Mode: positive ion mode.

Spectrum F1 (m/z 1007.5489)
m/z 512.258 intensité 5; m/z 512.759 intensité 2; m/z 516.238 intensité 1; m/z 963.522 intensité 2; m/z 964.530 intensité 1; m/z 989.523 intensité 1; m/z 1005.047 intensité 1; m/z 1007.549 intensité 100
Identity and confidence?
Mass differences fit H2O to 989.523, HNCO to 964.530. Observed at 3.2 min.

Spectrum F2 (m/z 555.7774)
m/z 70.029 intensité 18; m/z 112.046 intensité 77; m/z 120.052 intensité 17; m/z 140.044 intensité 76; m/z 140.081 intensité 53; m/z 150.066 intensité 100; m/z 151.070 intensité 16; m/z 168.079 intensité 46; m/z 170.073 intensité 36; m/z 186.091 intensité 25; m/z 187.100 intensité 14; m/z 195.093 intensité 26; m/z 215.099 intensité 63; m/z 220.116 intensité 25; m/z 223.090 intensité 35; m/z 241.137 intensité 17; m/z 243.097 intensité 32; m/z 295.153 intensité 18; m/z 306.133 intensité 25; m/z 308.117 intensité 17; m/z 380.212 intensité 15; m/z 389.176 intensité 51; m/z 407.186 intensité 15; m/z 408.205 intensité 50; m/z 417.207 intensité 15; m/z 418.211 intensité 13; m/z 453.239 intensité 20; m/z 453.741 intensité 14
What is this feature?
Not annotated. Observed at 3.3 min.

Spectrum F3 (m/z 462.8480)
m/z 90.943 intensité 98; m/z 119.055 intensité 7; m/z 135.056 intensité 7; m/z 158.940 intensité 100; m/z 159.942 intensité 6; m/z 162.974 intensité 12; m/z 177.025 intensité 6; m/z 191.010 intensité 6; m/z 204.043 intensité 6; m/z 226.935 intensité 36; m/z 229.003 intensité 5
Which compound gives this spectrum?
Reads as inorganic or metal-containing ion. Observed at 9.7 min.

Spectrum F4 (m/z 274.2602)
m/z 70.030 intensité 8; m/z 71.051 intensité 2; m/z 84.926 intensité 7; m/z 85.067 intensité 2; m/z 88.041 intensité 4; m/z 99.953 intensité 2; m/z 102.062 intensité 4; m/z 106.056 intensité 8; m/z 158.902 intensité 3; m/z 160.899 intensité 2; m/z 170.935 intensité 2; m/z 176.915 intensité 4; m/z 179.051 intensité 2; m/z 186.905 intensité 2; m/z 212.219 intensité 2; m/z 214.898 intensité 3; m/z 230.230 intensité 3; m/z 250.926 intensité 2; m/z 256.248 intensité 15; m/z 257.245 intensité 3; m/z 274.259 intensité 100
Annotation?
Mass differences fit H2O to 256.248. Observed at 3.6 min.

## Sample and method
Species named by the depositors: Rivulariaceae
MS platform: maXis
Study design: Extracts and solid-phase extraction (SPE) fractions of cyanobacteria (Rivulariaceae) were analysed by LC-MS/MS for molecular networking. The runs include crude extracts, SPE fractions, methanol blanks and QC samples; no treatment comparison is designed.
Method: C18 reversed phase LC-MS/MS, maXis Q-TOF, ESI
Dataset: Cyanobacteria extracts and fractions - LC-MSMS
